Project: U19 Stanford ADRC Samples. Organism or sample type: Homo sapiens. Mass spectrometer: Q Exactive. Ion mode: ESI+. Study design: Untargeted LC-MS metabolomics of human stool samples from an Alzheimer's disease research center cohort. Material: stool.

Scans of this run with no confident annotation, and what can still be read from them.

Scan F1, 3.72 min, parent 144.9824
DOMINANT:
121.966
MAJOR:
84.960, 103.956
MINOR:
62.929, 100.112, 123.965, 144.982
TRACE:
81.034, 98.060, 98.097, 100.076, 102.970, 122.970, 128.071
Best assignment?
Reads as inorganic or metal-containing ion.

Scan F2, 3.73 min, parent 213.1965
DOMINANT:
73.040 [C2H5N2O+], 213.197 [C12H25N2O+ precursor]
MAJOR:
81.070 [C6H9+], 83.086 [C6H11+], 95.086 [C7H11+], 97.101 [C7H13+]
MINOR:
61.040, 69.070 [C5H9+], 88.076 [C4H10NO+], 97.065 [C6H9O+], 119.086, 137.096, 161.133, 195.139
Identity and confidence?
C12H25N2O+; most likely C12H24N2O as [M+H]+. No structure assigned.
Structure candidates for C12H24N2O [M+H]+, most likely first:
- C=CCCCCCCCCCNC(N)=O (in silico), p=0.20
- something else, p=0.80

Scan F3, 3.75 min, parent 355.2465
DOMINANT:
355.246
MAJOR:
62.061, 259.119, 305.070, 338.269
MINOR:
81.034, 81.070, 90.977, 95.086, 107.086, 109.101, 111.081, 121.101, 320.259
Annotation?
Small ions: 121.101 C9H13+, 111.081 C7H11O+, 109.101 C8H13+, 107.086 C8H11+, 95.086 C7H11+, 81.070 C6H9+, 81.034 C5H5O+, 62.061 C2H8NO+.

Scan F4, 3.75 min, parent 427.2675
DOMINANT:
427.267 [C21H40NaO7+ precursor]
MINOR:
59.050 [C3H7O+], 302.139, 304.118
TRACE:
81.034 [C5H5O+], 83.049 [C5H7O+], 91.892, 93.070 [C7H9+], 95.049 [C6H7O+], 99.044 [C5H7O2+], 109.065 [C7H9O+], 149.060 [C9H9O2+], 166.087, 183.102 [C10H15O3+]
Which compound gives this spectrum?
Likely the lipid MG 18:1;O3 (C21H40O7, [M+Na]+). This ion alone may not settle the call.

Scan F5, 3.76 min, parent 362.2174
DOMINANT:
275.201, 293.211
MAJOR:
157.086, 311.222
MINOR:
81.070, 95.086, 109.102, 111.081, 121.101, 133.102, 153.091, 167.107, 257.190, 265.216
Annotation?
Ion formula C17H32NO7+; adduct and structure open. A better scan would help confirm this. Some main peaks are unassigned, so the spectrum may be mixed.

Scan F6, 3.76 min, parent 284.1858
DOMINANT:
163.076
MAJOR:
99.044 [C5H7O2+], 105.034 [C7H5O+], 121.102 [C9H13+]
MINOR:
95.086 [C7H11+], 107.086 [C8H11+], 109.065 [C7H9O+], 109.102 [C8H13+], 123.081 [C8H11O+], 127.112 [C8H15O+], 133.086, 164.079, 249.186, 267.160 [C15H23O4+]
Best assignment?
Best ion formula, uncertain: C15H26NO4+.

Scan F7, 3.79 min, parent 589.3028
DOMINANT:
346.192 [C22H24N3O+], 348.207 [C22H26N3O+], 464.218 [C26H30N3O5+], 465.225
MAJOR:
299.139 [C17H19N2O3+], 333.184 [C21H23N3O+•], 392.197 [C23H26N3O3+], 406.212 [C24H28N3O3+], 421.236 [C25H31N3O3+•], 466.232
MINOR:
301.156 [C17H21N2O3+], 347.195, 349.211, 589.303 [C33H41N4O6+ precursor]
What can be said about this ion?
C33H41N4O6+; most likely C33H40N4O6 as [M+H]+. No structure assigned. Likely class: Tetrapyrroles and derivatives.
Structure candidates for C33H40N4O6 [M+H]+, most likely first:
- CC=C1C(=CC2=NC(=Cc3[nH]c(CC4NC(=O)C(CC)=C4C)c(C)c3CCC(=O)O)C(CCC(=O)O)=C2C)NC(=O)C1C (in silico), p=0.10
- something else, p=0.90

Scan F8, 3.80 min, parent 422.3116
DOMINANT:
81.070 [C6H9+], 173.118 [C9H17O3+], 189.113 [C9H17O4+], 195.138 [C12H19O2+], 277.217 [C18H29O2+]
MAJOR:
67.055 [C5H7+], 71.086 [C5H11+], 97.101 [C7H13+], 99.081 [C6H11O+], 123.117 [C9H15+], 125.096 [C8H13O+], 149.133 [C11H17+], 159.117 [C12H15+], 177.128 [C12H17O+]
Identity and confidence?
Likely the lipid MG 18:1;O3 (C21H40O7, [M+NH4]+).

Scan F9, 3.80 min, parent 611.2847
DOMINANT:
180.102 [C10H14NO2+]
MINOR:
86.097 [C5H12N+], 124.077 [C7H10NO+], 181.106, 303.171 [C17H23N2O3+], 304.175, 370.189 [C22H25N3NaO+]
TRACE:
120.081, 184.074, 202.085 [C10H13NNaO2+], 202.848, 236.122, 323.138 [C17H20N2NaO3+], 399.230
What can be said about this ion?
C33H40N4NaO6+; most likely C33H40N4O6 as [M+Na]+. No structure assigned. Likely class: Tetrapyrroles and derivatives.
Structure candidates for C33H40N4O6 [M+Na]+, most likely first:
- C=CC1=C(C)C(Cc2[nH]c(Cc3[nH]c(CC4NC(=O)C(C)=C4C=C)c(C)c3CCC(=O)O)c(CCC(=O)O)c2C)NC1=O, p=0.23
- something else, p=0.77

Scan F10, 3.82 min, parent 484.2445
DOMINANT:
359.160 [C19H23N2O5+]
MAJOR:
120.081 [C8H10N+], 360.164
MINOR:
345.144 [C18H21N2O5+]
TRACE:
86.097 [C5H12N+], 91.892, 95.086, 99.044, 109.065, 136.076, 279.171, 346.149, 390.679, 484.244 [C26H34N3O6+ precursor]
What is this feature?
Best ion formula, uncertain: C26H34N3O6+. A better scan would help confirm this.

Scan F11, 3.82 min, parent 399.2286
DOMINANT:
168.102 [C9H14NO2+]
MAJOR:
99.044 [C5H7O2+], 107.049 [C7H7O+], 149.060 [C9H9O2+], 293.186 [C16H25N2O3+]
MINOR:
81.034 [C5H5O+], 81.070 [C6H9+], 83.086 [C6H11+], 95.086 [C7H11+], 107.086 [C8H11+], 111.081 [C7H11O+], 150.092 [C9H12NO+], 151.112 [C10H15O+], 275.175 [C16H23N2O2+]
What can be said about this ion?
C23H31N2O4+; most likely C23H30N2O4 as [M+H]+. No structure assigned. A better scan would help confirm this.

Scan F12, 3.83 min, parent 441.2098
DOMINANT:
441.210 [C20H34NaO9+ precursor]
MINOR:
59.050 [C3H7O+], 125.096 [C8H13O+], 197.079 [C8H14NaO4+], 211.094 [C9H16NaO4+], 245.139 [C12H21O5+], 253.105 [C11H18NaO5+], 267.121 [C12H20NaO5+]
TRACE:
81.034 [C5H5O+], 83.086 [C6H11+], 91.891, 107.086 [C8H11+], 231.123 [C11H19O5+], 317.150
What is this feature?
Best ion formula, uncertain: C20H34NaO9+.

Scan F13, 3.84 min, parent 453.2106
DOMINANT:
209.079 [C9H14NaO4+], 453.210 [C21H34NaO9+ precursor]
MAJOR:
265.105 [C12H18NaO5+]
MINOR:
81.034 [C5H5O+], 81.070 [C6H9+], 95.086 [C7H11+], 109.102 [C8H13+], 123.081 [C8H11O+], 125.096 [C8H13O+], 163.112 [C11H15O+], 189.113 [C9H17O4+], 210.082, 211.094 [C9H16NaO4+], 267.120 [C12H20NaO5+]
What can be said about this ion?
C21H34NaO9+; most likely C21H34O9 as [M+Na]+. No structure assigned.

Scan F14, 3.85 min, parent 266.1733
DOMINANT:
266.173 [C13H25NNaO3+ precursor]
MAJOR:
137.000
MINOR:
81.070 [C6H9+], 86.097 [C5H12N+], 95.086 [C7H11+], 107.086 [C8H11+], 109.065 [C7H9O+], 119.086 [C9H11+], 121.102 [C9H13+], 122.072, 123.080 [C8H11O+], 126.128 [C8H16N+], 134.097 [C9H12N+], 167.107 [C10H15O2+]
Which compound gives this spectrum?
C13H25NNaO3+; most likely C13H25NO3 as [M+Na]+. No structure assigned. This ion alone may not settle the call.

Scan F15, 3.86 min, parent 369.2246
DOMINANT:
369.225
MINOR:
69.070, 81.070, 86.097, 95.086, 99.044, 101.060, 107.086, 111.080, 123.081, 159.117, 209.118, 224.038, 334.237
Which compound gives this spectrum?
Small ions: 159.117 C12H15+, 123.081 C8H11O+, 111.080 C7H11O+, 107.086 C8H11+, 101.060 C5H9O2+, 99.044 C5H7O2+, 95.086 C7H11+, 86.097 C5H12N+, 81.070 C6H9+, 69.070 C5H9+.

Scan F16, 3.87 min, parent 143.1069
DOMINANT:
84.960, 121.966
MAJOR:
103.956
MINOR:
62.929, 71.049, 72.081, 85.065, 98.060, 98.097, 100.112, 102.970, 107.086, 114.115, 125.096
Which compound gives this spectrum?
Ion formula C8H15O2+; adduct and structure open. A better scan would help confirm this. Some main peaks are unassigned, so the spectrum may be mixed.

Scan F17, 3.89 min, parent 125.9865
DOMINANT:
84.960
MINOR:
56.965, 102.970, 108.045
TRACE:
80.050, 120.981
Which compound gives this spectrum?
Likely calcium adduct ion: CaC3H4NO2+.

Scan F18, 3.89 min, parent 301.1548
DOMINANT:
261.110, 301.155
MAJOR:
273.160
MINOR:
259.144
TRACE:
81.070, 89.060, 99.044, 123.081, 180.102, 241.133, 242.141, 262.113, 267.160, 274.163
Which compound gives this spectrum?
Best ion formula, uncertain: C17H21N2O3+. May be an in-source fragment.

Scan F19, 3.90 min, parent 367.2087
DOMINANT:
367.209 [C18H32NaO6+ precursor]
MAJOR:
101.060 [C5H9O2+]
MINOR:
69.070 [C5H9+], 81.034 [C5H5O+], 81.070 [C6H9+], 95.086 [C7H11+], 125.096 [C8H13O+], 143.156, 173.009, 266.966, 270.216, 325.378, 349.200 [C18H30NaO5+], 351.216
Annotation?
Best ion formula, uncertain: C18H32NaO6+. A better scan would help confirm this.

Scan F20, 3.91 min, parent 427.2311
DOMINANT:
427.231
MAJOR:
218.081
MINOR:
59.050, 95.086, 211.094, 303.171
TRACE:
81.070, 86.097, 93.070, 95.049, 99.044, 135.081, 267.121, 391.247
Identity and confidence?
Small ions: 135.081 C9H11O+, 99.044 C5H7O2+, 95.086 C7H11+, 95.049 C6H7O+, 93.070 C7H9+, 86.097 C5H12N+, 81.070 C6H9+, 59.050 C3H7O+.

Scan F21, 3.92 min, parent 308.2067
DOMINANT:
163.133 [C8H19O3+], 173.081
MAJOR:
89.060 [C4H9O2+], 145.123 [C8H17O2+], 155.070 [C8H11O3+]
MINOR:
101.060 [C5H9O2+], 101.096 [C6H13O+], 107.070 [C4H11O3+], 111.044 [C6H7O2+], 129.055 [C6H9O3+], 174.084, 217.107, 255.159 [C14H23O4+], 273.170 [C14H25O5+]
Which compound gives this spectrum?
Ion formula C14H30NO6+; adduct and structure open.

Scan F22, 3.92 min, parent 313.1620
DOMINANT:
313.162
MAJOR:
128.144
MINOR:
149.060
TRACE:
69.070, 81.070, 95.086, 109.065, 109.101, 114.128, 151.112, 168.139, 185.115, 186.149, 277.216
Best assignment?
Ion formula C14H26NaO6+; adduct and structure open. This ion alone may not settle the call.

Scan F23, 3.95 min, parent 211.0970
DOMINANT:
105.034 [C7H5O+], 149.060 [C9H9O2+]
MINOR:
150.063
TRACE:
85.065, 88.953, 93.070, 95.049 [C6H7O+], 106.037, 109.101, 151.112, 153.091, 168.077, 193.123, 193.159
Identity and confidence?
[M+H]+ of C11H14O4; a weak lead is 2-(2-Hydroxyethoxy)ethyl benzoate, O=C(OCCOCCO)c1ccccc1 or something close to it. Likely class: Benzene and substituted derivatives.
Structure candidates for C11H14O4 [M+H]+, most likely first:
- 2-(2-Hydroxyethoxy)ethyl benzoate, O=C(OCCOCCO)c1ccccc1, p=0.42
- something else, p=0.58

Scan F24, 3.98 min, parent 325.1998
DOMINANT:
325.198 [C18H29O5+ precursor]
MAJOR:
95.086 [C7H11+], 99.044 [C5H7O2+], 105.070 [C8H9+], 109.065 [C7H9O+], 123.081 [C8H11O+], 125.060 [C7H9O2+], 135.021, 149.060 [C9H9O2+], 166.123, 191.106 [C12H15O2+], 267.159 [C15H23O4+]
MINOR:
59.050 [C3H7O+], 81.070 [C6H9+]
What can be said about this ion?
Best ion formula, uncertain: C18H29O5+. A better scan would help confirm this.

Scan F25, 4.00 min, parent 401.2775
DOMINANT:
401.278 [C22H38N2NaO3+ precursor]
MINOR:
93.070 [C7H9+], 95.086 [C7H11+], 99.044 [C5H7O2+], 109.101 [C8H13+], 167.107 [C10H15O2+]
TRACE:
83.049 [C5H7O+], 83.085 [C6H11+], 87.044 [C4H7O2+], 95.049 [C6H7O+], 107.086 [C8H11+], 123.081 [C8H11O+], 133.101 [C10H13+], 283.183
Which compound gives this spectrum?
C22H38N2NaO3+; most likely C22H38N2O3 as [M+Na]+. No structure assigned. This ion alone may not settle the call.

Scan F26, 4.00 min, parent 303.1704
DOMINANT:
243.149 [C15H19N2O+], 303.171 [C17H23N2O3+ precursor]
MINOR:
148.076 [C9H10NO+], 166.086 [C9H12NO2+], 244.153
TRACE:
124.076 [C7H10NO+], 180.102, 215.118, 226.123, 228.126, 230.142, 267.149, 285.160 [C17H21N2O2+], 287.139
Annotation?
[M+H]+ of C17H22N2O3; a weak lead is CCC1=C(C)C(=O)NC1=Cc1[nH]c(C)c(CCC(=O)O)c1C or something close to it. Likely class: Tetrapyrroles and derivatives.
Structure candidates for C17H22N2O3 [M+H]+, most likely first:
- CCC1=C(C)C(=O)NC1=Cc1[nH]c(C)c(CCC(=O)O)c1C, p=0.29
- CCC1=C(CC)C(=Cc2[nH]cc(CCC(=O)O)c2C)NC1=O, p=0.05
- CCC1=C(C)C(=O)NC1=Cc1cc(C)c(CCCC(=O)O)[nH]1, p=0.04
- something else, p=0.62

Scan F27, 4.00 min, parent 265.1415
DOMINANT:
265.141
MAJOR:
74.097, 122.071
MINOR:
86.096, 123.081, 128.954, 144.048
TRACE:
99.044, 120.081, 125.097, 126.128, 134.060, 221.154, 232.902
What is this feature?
Small ions: 126.128 C8H16N+, 125.097 C8H13O+, 123.081 C8H11O+, 122.071 C6H8N3+, 120.081 C8H10N+, 99.044 C5H7O2+, 86.096 C5H12N+, 74.097 C4H12N+.

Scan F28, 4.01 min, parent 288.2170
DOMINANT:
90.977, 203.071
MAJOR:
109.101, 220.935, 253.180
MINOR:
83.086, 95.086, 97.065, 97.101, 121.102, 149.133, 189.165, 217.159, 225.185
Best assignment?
C15H30NO4+; most likely C15H26O4 as [M+NH4]+. No structure assigned.

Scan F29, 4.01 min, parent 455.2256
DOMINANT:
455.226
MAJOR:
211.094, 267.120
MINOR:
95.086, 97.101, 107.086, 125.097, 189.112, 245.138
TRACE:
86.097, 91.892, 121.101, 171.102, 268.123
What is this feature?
Small ions: 171.102 C9H15O3+, 125.097 C8H13O+, 121.101 C9H13+, 107.086 C8H11+, 97.101 C7H13+, 95.086 C7H11+, 86.097 C5H12N+.
